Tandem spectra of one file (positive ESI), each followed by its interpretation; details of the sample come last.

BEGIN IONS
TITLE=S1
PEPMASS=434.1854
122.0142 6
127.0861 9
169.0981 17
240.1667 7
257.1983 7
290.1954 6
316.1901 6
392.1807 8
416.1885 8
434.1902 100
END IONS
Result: Fragments with one fitting formula: 169.0981 C8H13N2O2+. Elutes at 0.5 min.

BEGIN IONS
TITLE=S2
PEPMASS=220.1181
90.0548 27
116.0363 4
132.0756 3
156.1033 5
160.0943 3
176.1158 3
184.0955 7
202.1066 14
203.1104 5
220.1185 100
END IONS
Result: Ion formula C9H18NO5+; adduct and structure open. This scan alone may not settle the call. Elutes at 0.8 min.

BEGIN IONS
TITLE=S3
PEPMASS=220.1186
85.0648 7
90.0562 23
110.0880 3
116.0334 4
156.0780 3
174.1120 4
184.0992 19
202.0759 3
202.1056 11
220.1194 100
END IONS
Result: Ion formula C9H18NO5+; adduct and structure open. This scan alone may not settle the call. Elutes at 0.8 min.

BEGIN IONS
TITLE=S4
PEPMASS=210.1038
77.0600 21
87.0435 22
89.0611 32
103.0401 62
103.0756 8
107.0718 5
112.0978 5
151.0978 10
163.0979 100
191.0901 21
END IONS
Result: No annotation. Elutes at 0.9 min.

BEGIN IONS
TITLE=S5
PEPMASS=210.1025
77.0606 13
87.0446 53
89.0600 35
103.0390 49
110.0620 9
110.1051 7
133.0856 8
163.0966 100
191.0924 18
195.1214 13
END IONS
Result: Fragments with one fitting formula: 89.0600 C4H9O2+, 87.0446 C4H7O2+, 77.0606 C3H9O2+. Often a marker: 89.0600 (polyethylene glycol unit); isomers are possible. Elutes at 0.9 min.

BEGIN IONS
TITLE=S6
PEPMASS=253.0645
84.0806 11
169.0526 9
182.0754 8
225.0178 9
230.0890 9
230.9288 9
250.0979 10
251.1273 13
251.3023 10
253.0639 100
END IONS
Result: Best ion formula, uncertain: C11H13N2O3S+. Another ion of the same compound would help confirm this. Elutes at 0.9 min.

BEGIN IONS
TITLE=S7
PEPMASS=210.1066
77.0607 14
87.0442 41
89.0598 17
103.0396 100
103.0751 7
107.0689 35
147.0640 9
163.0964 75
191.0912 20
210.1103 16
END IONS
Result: Not annotated. Elutes at 0.9 min.

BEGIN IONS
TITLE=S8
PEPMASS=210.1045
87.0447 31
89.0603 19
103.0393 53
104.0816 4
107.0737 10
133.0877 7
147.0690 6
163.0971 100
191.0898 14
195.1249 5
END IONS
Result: No annotation. Elutes at 0.9 min.

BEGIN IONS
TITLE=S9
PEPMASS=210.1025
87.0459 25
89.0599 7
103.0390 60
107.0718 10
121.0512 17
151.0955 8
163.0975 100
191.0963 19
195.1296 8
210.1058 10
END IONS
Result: Fragments with one fitting formula: 89.0599 C4H9O2+. Elutes at 1.0 min.

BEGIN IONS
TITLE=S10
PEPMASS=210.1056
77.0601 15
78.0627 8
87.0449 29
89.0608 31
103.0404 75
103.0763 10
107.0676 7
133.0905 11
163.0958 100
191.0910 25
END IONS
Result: No confident match or formula. Elutes at 1.0 min.

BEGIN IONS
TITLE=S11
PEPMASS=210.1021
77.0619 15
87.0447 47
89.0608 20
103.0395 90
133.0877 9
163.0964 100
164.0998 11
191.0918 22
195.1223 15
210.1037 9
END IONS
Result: Fragments with one fitting formula: 87.0447 C4H7O2+. Elutes at 1.0 min.

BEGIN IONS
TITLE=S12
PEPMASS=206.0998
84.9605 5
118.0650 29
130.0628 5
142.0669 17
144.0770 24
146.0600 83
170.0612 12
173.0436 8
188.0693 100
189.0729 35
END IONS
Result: Fragments with one fitting formula: 144.0770 C5H10N3O2+, 118.0650 C8H8N+. Elutes at 1.4 min.

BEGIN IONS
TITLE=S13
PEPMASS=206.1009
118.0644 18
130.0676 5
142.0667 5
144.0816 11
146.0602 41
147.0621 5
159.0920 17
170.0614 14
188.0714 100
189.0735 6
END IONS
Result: Fragments with one fitting formula: 144.0816 C10H10N+. Elutes at 1.5 min.

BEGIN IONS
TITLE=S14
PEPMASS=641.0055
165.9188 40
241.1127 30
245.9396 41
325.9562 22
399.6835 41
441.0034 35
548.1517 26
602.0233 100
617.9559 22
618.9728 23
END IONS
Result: Reads as inorganic or metal-containing ion. Elutes at 1.6 min.

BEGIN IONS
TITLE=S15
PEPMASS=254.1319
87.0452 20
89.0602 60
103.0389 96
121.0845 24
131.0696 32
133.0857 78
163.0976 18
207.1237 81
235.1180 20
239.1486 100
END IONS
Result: Unknown. Elutes at 1.8 min.

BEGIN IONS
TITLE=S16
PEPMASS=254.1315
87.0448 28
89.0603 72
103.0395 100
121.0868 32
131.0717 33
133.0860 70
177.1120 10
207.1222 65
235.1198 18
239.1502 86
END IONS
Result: Unknown. Elutes at 1.8 min.

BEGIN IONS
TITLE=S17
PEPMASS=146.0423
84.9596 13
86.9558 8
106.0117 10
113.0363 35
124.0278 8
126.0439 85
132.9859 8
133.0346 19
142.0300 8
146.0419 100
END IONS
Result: No annotation. Elutes at 1.9 min.

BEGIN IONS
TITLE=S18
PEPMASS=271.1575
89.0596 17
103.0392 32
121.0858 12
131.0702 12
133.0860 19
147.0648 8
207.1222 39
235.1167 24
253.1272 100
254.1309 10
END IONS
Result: Fragments with one fitting formula: 121.0858 C5H13O3+. Elutes at 1.9 min.

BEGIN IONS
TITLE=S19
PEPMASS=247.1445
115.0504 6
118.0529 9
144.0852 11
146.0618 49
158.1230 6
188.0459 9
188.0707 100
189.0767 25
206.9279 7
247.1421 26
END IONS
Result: Ion formula C14H19N2O2+; adduct and structure open. This scan alone may not settle the call. Elutes at 1.9 min.
Peaks:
- 247.1421 = C14H19N2O2+ precursor
- 188.0707 = C11H10NO2+ (C3H9N lost)
- 115.0504 = C4H7N2O2+ (C10H12 lost)

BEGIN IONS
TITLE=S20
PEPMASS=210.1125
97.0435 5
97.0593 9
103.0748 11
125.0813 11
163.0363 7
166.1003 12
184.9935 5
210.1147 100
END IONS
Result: Best ion formula, uncertain: C11H16NO3+. This scan alone may not settle the call. Elutes at 2.0 min.

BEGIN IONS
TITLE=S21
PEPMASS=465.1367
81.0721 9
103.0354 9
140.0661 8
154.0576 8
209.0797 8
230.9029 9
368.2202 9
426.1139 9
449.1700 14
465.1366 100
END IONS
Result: Best ion formula, uncertain: C20H26NaO11+. This scan alone may not settle the call. Elutes at 2.1 min.

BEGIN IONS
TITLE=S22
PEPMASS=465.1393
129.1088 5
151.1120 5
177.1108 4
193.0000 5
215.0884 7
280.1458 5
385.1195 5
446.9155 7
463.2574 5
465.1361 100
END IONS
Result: Best ion formula, uncertain: C20H26NaO11+. This scan alone may not settle the call. Elutes at 2.2 min.

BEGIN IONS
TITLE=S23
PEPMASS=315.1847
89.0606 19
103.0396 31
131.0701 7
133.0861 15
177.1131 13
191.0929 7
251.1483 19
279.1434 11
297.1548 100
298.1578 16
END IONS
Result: Probably not a sample metabolite as such: magnesium adduct ion, MgC15H31O3S+. Elutes at 2.2 min.

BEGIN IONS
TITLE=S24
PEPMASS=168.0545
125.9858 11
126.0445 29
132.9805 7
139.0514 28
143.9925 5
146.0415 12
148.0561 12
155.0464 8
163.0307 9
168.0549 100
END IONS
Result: Losses from the precursor: C2H2O to 126.0445. Elutes at 2.2 min.

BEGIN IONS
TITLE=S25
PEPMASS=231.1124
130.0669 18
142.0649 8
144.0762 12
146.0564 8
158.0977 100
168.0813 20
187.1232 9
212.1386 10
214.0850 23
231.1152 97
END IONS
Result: Tentative formulas, best first: C13H15N2O2+, score 0.73. The first would be C13H14N2O2 as [M+H]+. Under C13H15N2O2+: fragments: 187.1232 C12H15N2+, 168.0813 C12H10N+, 158.0977 C11H12N+, 142.0649 C10H8N+. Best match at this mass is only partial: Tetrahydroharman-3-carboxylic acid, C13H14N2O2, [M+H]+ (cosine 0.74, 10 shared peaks). Elutes at 2.2 min.

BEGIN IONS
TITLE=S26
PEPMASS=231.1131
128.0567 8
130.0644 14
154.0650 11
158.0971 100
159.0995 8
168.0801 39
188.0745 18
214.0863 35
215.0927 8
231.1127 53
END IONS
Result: [M+H]+ of C13H14N2O2, probably Tetrahydroharman-3-carboxylic acid, CC1NC(C(=O)O)Cc2c1[nH]c1ccccc21. This scan alone may not settle the call. Elutes at 2.2 min.
Ranked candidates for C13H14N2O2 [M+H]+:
- 0.77 Tetrahydroharman-3-carboxylic acid, CC1NC(C(=O)O)Cc2c1[nH]c1ccccc21
- 0.23 none of these
Peaks:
- 231.1127 = C13H15N2O2+ precursor
- 214.0863 = C13H12NO2+ (NH3 lost)
- 158.0971 = C11H12N+ (C2H3NO2 lost)
- 154.0650 = C11H8N+ (C2H7NO2 lost)

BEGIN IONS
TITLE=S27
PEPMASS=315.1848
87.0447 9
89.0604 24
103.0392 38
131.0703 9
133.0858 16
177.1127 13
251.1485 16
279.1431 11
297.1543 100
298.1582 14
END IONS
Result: Probably not a sample metabolite as such: magnesium adduct ion, MgC15H31O3S+. Elutes at 2.2 min.

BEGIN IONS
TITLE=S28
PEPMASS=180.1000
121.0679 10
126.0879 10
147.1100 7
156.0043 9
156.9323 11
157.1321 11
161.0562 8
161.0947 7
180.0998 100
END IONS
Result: Best ion formula, uncertain: C8H15NNaO2+. This scan alone may not settle the call. Elutes at 2.3 min.

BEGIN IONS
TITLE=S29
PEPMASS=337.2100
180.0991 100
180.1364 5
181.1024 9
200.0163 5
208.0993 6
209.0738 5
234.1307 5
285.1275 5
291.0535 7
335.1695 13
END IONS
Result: Best ion formula, uncertain: C16H30N2NaO4+. This scan alone may not settle the call. Elutes at 2.3 min.

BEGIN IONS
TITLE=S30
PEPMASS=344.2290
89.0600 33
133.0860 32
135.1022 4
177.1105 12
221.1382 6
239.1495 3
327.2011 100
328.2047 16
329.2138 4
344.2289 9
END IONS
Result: [M+NH4]+ of C14H30O8, probably heptaethylene glycol, OCCOCCOCCOCCOCCOCCOCCO. This scan alone may not settle the call. Elutes at 2.3 min.
Ranked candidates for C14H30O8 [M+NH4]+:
- 0.88 heptaethylene glycol, OCCOCCOCCOCCOCCOCCOCCO
- 0.12 none of these
Peaks:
- 344.2289 = C14H34NO8+ precursor
- 327.2011 = C14H31O8+ (NH3 lost)
- 133.0860 = C6H13O3+ from *CCOCCOCCO
- 89.0600 = C4H9O2+ from *CCOCCO

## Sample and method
Organism or sample type: Homo sapiens
MS platform: maXis impact HD
Preparation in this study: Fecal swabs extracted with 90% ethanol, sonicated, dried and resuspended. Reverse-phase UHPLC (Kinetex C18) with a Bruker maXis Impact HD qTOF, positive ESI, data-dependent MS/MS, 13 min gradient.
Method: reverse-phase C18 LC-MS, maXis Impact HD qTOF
Extract: 90% ethanol-water
Material: stool (fecal swab)
Dataset: American Gut Phase 1 - Metabolomics
